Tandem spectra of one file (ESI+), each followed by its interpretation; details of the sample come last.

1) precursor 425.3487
70.0655  5% = C4H8N+
72.0811  24% = C4H10N+
79.0546  5% = C6H7+
81.0701  6% = C6H9+
84.0810  8% = C5H10N+
86.0966  9% = C5H12N+
91.0544  6% = C7H7+
93.0700  7% = C7H9+
95.0856  5% = C7H11+
97.0760  5% = C5H9N2+
98.0966  3% = C6H12N+
105.0700  5% = C8H9+
107.0856  4% = C8H11+
114.1027  26% = C5H12N3+
119.0856  7% = C9H11+
133.1012  4% = C10H13+
253.2270  9% = C15H29N2O+
329.2958  4% = C22H37N2+ (CH8N2O3 lost)
330.2787  9% = C22H36NO+ (CH9N3O2 lost)
372.3015  5% = C23H38N3O+ (2 H2O + NH3 lost)
407.3378  23% = C23H43N4O2+ (H2O lost)
425.3491  100% = C23H45N4O3+ (precursor)
ID: Tentative composition C23H45N4O3+. Retention 9.0 min.

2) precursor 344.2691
71.0858  15% = C5H11+
72.0810  13% = C4H10N+
79.0545  13% = C6H7+
81.0701  28% = C6H9+
83.0856  36% = C6H11+
84.0809  45% = C5H10N+
86.0966  100% = C5H12N+
93.0701  21% = C7H9+
95.0856  34% = C7H11+
109.1014  33% = C8H13+
240.2025  12%
249.2081  18% = C16H27NO+•
294.2493  24%
303.2557  30% = C20H33NO+•
308.2471  19%
312.2605  45%
317.2532  47%
317.7559  21%
325.7499  15%
326.2577  65%
326.7600  37%
344.2685  43% = C21H34N3O+ (precursor)
ID: Tentative composition C21H34N3O+. Retention 9.0 min.

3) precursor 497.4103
86.0966  67% = C5H12N+
240.1383  3%
258.1487  6% = C16H20NO2+
272.1645  3%
286.1800  3%
300.1948  2%
394.3108  17% = C27H40NO+
412.3213  85% = C27H42NO2+ (C5H11N lost)
497.4105  100% = C32H53N2O2+ (precursor)
ID: Tentative composition C32H53N2O2+. Retention 9.1 min.

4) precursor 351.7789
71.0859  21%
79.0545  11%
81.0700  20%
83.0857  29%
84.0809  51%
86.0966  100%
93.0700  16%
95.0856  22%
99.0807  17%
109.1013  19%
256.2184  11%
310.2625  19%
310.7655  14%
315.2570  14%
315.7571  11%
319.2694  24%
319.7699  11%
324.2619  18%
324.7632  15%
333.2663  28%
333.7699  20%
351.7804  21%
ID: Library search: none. Formula: undetermined. Precursor loses 2 H2O to 315.7571. Low-mass fragments fit 109.1013 C8H13+, 99.0807 C6H11O+, 95.0856 C7H11+, 93.0700 C7H9+, 86.0966 C5H12N+, 84.0809 C5H10N+, 83.0857 C6H11+, 81.0700 C6H9+, 79.0545 C6H7+, 71.0859 C5H11+. Possible markers: 86.0966 (leucine or isoleucine immonium), 84.0809 (lysine or pipecolate immonium). Retention 9.1 min.

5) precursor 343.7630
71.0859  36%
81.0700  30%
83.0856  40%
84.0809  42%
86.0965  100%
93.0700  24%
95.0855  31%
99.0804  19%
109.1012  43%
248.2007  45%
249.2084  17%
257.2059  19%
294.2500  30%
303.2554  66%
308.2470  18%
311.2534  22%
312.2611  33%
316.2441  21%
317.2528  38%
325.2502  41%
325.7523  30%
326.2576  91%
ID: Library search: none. Formula: undetermined. Precursor loses H2O to 325.7523. Low-mass fragments fit 109.1012 C8H13+, 99.0804 C6H11O+, 95.0855 C7H11+, 93.0700 C7H9+, 86.0965 C5H12N+, 84.0809 C5H10N+, 83.0856 C6H11+, 81.0700 C6H9+, 71.0859 C5H11+. Possible markers: 86.0965 (leucine or isoleucine immonium), 84.0809 (lysine or pipecolate immonium). Retention 9.1 min.

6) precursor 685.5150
83.0855  2%
84.0808  3% = C5H10N+
86.0965  74% = C5H12N+
132.0809  4% = C9H10N+
160.1122  2%
200.1432  2%
214.1591  2%
228.1385  5% = C15H18NO+
230.1550  2%
242.1541  4% = C16H20NO+
246.1489  8% = C15H20NO2+
258.1846  2%
260.1644  7% = C16H22NO2+
314.2114  2%
328.2269  4% = C21H30NO2+
346.2379  3%
382.3113  2%
410.3056  19% = C27H40NO2+
428.3162  70% = C27H42NO3+
513.4053  39% = C32H53N2O3+
600.4265  12% = C36H58NO6+ (C5H11N lost)
685.5156  100% = C41H69N2O6+ (precursor)
ID: Tentative composition C41H69N2O6+. Retention 9.1 min.

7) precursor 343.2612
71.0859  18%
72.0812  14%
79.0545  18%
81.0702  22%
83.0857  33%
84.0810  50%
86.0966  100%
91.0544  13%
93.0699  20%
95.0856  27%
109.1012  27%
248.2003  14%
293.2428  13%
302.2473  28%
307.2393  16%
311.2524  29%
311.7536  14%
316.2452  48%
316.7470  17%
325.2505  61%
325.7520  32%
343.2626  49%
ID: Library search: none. Formula: undetermined. Precursor loses H2O to 325.2505, 2 H2O to 307.2393. Low-mass fragments fit 109.1012 C8H13+, 95.0856 C7H11+, 93.0699 C7H9+, 91.0544 C7H7+, 86.0966 C5H12N+, 84.0810 C5H10N+, 83.0857 C6H11+, 81.0702 C6H9+, 79.0545 C6H7+, 72.0812 C4H10N+, 71.0859 C5H11+. Possible markers: 86.0966 (leucine or isoleucine immonium), 84.0810 (lysine or pipecolate immonium). Retention 9.0 min.

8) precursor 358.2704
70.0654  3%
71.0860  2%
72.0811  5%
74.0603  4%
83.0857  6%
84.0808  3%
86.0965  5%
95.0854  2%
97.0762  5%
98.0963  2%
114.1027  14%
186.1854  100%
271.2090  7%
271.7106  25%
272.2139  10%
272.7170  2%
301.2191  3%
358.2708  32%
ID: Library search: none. Ranked ion formulas (unconfirmed): C18H36N3O4+ (score 0.18, explains 68%). Low-mass fragments fit 114.1027 C5H12N3+, 83.0857 C6H11+, 72.0811 C4H10N+. Retention 9.1 min.

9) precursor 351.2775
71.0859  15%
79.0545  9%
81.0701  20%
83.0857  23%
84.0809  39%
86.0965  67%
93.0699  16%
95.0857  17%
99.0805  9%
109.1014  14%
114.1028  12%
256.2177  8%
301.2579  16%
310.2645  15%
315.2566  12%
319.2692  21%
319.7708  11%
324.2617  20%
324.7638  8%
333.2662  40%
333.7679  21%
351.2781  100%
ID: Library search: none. Formula: undetermined. Precursor loses H2O to 333.2662, 2 H2O to 315.2566. Low-mass fragments fit 114.1028 C5H12N3+, 109.1014 C8H13+, 99.0805 C6H11O+, 95.0857 C7H11+, 93.0699 C7H9+, 86.0965 C5H12N+, 84.0809 C5H10N+, 83.0857 C6H11+, 81.0701 C6H9+, 79.0545 C6H7+, 71.0859 C5H11+. Possible markers: 86.0965 (leucine or isoleucine immonium), 84.0809 (lysine or pipecolate immonium). Retention 9.0 min.

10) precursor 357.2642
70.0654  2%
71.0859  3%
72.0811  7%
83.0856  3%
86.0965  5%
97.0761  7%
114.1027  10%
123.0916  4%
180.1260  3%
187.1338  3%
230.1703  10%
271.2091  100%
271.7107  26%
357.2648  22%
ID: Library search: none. Formula: undetermined. Low-mass fragments fit 114.1027 C5H12N3+, 97.0761 C5H9N2+, 72.0811 C4H10N+. Retention 9.1 min.

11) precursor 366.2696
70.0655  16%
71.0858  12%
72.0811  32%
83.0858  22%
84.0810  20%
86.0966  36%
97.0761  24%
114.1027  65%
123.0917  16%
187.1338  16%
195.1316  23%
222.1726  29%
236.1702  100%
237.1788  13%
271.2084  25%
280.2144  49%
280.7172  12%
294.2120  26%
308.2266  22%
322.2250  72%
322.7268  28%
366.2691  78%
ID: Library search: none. Formula: undetermined. Low-mass fragments fit 123.0917 C7H11N2+, 114.1027 C5H12N3+, 97.0761 C5H9N2+, 86.0966 C5H12N+, 84.0810 C5H10N+, 83.0858 C6H11+, 72.0811 C4H10N+, 71.0858 C5H11+, 70.0655 C4H8N+. Possible markers: 86.0966 (leucine or isoleucine immonium), 84.0810 (lysine or pipecolate immonium), 70.0655 (proline immonium). Retention 9.0 min.

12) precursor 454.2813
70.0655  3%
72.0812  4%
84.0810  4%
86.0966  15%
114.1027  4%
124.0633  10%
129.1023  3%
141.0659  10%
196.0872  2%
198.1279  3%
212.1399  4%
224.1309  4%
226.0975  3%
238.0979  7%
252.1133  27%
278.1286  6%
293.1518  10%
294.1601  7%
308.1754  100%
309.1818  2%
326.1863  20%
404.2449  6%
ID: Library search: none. Ranked ion formulas (unconfirmed): C25H36N5O3+ (score 0.25, explains 100%). Low-mass fragments fit 141.0659 C6H9N2O2+, 86.0966 C5H12N+. Retention 9.0 min.

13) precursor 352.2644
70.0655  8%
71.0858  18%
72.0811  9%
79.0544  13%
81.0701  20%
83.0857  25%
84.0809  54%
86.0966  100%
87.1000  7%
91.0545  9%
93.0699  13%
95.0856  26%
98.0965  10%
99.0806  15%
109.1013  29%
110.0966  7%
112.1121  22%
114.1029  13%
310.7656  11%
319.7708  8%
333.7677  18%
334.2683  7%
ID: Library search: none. Ranked ion formulas (unconfirmed): C24H34NO+ (score 0.55, explains 81%). Under C24H34NO+: fragment formulas: 112.1121 C7H14N+, 110.0966 C7H12N+, 109.1013 C8H13+, 99.0806 C6H11O+, 98.0965 C6H12N+, 95.0856 C7H11+, 93.0699 C7H9+, 91.0545 C7H7+, 86.0966 C5H12N+, 84.0809 C5H10N+, 83.0857 C6H11+, 81.0701 C6H9+, 79.0544 C6H7+, 72.0811 C4H10N+, 71.0858 C5H11+, 70.0655 C4H8N+. Retention 9.1 min.

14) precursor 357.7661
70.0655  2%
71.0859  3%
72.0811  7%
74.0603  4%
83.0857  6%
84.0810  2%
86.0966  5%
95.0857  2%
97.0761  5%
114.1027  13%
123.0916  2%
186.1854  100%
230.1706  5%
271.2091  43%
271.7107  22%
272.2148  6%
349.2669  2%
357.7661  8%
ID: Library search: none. Formula: undetermined. Low-mass fragments fit 114.1027 C5H12N3+, 97.0761 C5H9N2+, 86.0966 C5H12N+, 83.0857 C6H11+, 72.0811 C4H10N+. Retention 9.1 min.

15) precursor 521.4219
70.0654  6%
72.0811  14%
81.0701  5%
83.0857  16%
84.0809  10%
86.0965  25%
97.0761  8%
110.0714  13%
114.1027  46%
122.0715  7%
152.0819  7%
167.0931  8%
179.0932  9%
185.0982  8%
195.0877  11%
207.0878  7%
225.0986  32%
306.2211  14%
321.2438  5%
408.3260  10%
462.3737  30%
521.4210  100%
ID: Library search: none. Formula: undetermined. Low-mass fragments fit 152.0819 C7H10N3O+, 122.0715 C6H8N3+, 114.1027 C5H12N3+, 110.0714 C5H8N3+, 97.0761 C5H9N2+, 86.0965 C5H12N+, 84.0809 C5H10N+, 83.0857 C6H11+, 81.0701 C6H9+, 72.0811 C4H10N+, 70.0654 C4H8N+. Possible markers: 110.0714 (histidine immonium), 86.0965 (leucine or isoleucine immonium), 84.0809 (lysine or pipecolate immonium). Retention 9.0 min.

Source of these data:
Source: Ampelomyces
Mass spectrometer: Q Exactive
Extract: methanol-water (1:1)
Time: 24 h
Method: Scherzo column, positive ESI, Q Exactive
Material: fungal Mycelia
Study: Tomato Endophyte Positive Mode
MassIVE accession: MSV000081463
